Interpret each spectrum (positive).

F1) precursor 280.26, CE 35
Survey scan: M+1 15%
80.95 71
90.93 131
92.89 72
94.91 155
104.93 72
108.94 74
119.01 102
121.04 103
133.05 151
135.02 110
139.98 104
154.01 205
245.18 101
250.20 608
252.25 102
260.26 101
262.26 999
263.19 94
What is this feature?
Best ion formula, uncertain: C18H34NO+. The call may need more than this one scan. Retention time: 66.8 min.

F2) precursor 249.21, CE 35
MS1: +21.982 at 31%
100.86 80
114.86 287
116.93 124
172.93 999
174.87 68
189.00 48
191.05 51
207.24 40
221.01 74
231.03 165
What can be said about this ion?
Best ion formula, uncertain: C13H29O4+. The call may need more than this one scan. Retention time: 66.2 min.

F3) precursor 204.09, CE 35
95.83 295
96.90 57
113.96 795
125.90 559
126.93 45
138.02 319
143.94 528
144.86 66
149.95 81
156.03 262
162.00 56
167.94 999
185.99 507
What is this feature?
Best ion formula, uncertain: C8H14NO5+. The call may need more than this one scan. Retention time: 65.2 min.

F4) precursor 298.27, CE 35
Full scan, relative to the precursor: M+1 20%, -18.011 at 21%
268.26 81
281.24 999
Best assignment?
Best ion formula, uncertain: C18H36NO2+. The call may need more than this one scan. Retention time: 66.8 min.

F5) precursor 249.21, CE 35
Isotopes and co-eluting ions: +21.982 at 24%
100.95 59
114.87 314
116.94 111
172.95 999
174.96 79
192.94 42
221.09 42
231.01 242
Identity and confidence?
Best ion formula, uncertain: C13H29O4+. The call may need more than this one scan. Retention time: 65.5 min.

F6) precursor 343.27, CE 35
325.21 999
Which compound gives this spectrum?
Best ion formula, uncertain: C20H39O2S+. The call may need more than this one scan. Retention time: 66.9 min.

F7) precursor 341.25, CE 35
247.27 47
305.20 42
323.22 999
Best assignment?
Best ion formula, uncertain: C23H33O2+. The call may need more than this one scan. Retention time: 66.9 min.

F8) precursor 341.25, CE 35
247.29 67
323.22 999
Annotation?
Best ion formula, uncertain: C23H33O2+. The call may need more than this one scan. Retention time: 66.1 min.

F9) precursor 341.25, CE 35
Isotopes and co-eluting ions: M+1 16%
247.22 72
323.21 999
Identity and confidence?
Best ion formula, uncertain: C23H33O2+. The call may need more than this one scan. Retention time: 65.2 min.

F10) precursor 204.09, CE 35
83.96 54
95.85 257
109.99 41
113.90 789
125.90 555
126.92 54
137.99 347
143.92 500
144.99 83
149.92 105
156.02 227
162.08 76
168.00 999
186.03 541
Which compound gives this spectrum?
Best ion formula, uncertain: C8H14NO5+. The call may need more than this one scan. Retention time: 66.4 min.

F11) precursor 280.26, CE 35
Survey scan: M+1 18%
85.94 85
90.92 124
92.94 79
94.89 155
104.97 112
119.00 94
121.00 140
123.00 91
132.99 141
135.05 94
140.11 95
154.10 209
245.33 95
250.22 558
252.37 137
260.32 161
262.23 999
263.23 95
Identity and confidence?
Best ion formula, uncertain: C18H34NO+. The call may need more than this one scan. Retention time: 66.7 min.

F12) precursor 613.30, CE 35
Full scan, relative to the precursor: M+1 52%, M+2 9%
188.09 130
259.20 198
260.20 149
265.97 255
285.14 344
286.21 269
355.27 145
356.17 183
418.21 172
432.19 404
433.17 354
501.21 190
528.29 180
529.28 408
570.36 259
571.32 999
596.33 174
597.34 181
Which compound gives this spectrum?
Best ion formula, uncertain: C35H41N4O6+. The call may need more than this one scan. Retention time: 65.5 min.
Candidates for C35H40N4O6 [M+H]+, with the chance of each: C=CC1=C(C)C(=Cc2[nH]c(Cc3[nH]c(C=C4NC(=O)C(C)=C4C=C)c(C)c3CCC(=O)OC)c(CCC(=O)OC)c2C)NC1=O 16% | C=CC1=C(C)C(=O)NC1=Cc1[nH]c(Cc2[nH]c(C=C3NC(=O)C(C)=C3C=C)c(C)c2CCC(=O)OC)c(CCC(=O)OC)c1C 8% | C=CC1=C(C)C(=Cc2[nH]c(Cc3[nH]c(C=C4NC(=O)C(C=C)=C4C)c(C)c3C(C)CC(=O)O)c(C(C)CC(=O)O)c2C)NC1=O 3% | C=CC1=C(C)C(=Cc2[nH]c(Cc3[nH]c(C=C4NC(=O)C(C=C)=C4C)c(C)c3CCC(=O)OC)c(CCC(=O)OC)c2C)NC1=O 3% | none of these 70%

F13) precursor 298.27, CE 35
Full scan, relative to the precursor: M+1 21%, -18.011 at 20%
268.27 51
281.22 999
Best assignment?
Best ion formula, uncertain: C18H36NO2+. The call may need more than this one scan. Retention time: 66.7 min.

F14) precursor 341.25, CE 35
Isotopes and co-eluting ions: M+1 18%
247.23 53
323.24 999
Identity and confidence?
Best ion formula, uncertain: C23H33O2+. The call may need more than this one scan. Retention time: 65.3 min.

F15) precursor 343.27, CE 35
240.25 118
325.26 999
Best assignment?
Best ion formula, uncertain: C20H39O2S+. The call may need more than this one scan. Retention time: 66.0 min.

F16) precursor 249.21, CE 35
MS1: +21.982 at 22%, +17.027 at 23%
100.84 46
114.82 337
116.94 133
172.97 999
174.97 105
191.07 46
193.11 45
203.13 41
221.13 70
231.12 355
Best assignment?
Best ion formula, uncertain: C13H29O4+. The call may need more than this one scan. Retention time: 66.1 min.

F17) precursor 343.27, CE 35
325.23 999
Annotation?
Best ion formula, uncertain: C20H39O2S+. The call may need more than this one scan. Retention time: 65.3 min.

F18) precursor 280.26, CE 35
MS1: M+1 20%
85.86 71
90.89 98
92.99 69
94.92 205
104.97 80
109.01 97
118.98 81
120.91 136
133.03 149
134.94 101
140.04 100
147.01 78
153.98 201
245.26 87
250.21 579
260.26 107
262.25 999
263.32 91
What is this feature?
Best ion formula, uncertain: C18H34NO+. The call may need more than this one scan. Retention time: 65.8 min.

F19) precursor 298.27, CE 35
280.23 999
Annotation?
Best ion formula, uncertain: C18H36NO2+. The call may need more than this one scan. Retention time: 65.4 min.

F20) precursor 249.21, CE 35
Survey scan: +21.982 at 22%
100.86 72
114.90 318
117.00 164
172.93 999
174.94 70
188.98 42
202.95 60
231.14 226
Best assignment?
Best ion formula, uncertain: C13H29O4+. The call may need more than this one scan. Retention time: 65.2 min.

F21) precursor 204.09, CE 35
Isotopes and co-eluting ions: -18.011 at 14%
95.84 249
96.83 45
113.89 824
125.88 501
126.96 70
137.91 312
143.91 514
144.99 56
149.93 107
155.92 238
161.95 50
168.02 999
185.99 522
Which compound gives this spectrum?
Best ion formula, uncertain: C8H14NO5+. The call may need more than this one scan. Retention time: 66.4 min.

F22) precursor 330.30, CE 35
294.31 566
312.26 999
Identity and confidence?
Best ion formula, uncertain: C19H40NO3+. The call may need more than this one scan. Retention time: 66.5 min.

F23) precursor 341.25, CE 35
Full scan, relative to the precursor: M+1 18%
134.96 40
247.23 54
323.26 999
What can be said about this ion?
Best ion formula, uncertain: C23H33O2+. The call may need more than this one scan. Retention time: 66.9 min.

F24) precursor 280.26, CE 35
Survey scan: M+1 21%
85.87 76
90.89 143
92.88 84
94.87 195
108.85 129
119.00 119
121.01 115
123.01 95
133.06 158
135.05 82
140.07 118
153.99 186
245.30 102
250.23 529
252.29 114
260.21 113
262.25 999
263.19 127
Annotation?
Best ion formula, uncertain: C18H34NO+. The call may need more than this one scan. Retention time: 65.8 min.

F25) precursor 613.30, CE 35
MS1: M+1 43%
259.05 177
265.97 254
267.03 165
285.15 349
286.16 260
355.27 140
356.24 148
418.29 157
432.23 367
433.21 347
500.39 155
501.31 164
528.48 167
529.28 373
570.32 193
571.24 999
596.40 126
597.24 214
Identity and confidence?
Best ion formula, uncertain: C35H41N4O6+. The call may need more than this one scan. Retention time: 65.5 min.

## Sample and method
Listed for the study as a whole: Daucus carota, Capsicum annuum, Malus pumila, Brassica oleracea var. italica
Instrument: LTQ-FT (Thermo Fisher Scientific)
This injection: isolate: KDRI2022_SE62_KP011; organism: Citrus sinensis; tissue: peeled fruit
Title: LC-MS analysis of 15 vegetables and fruits
Accession: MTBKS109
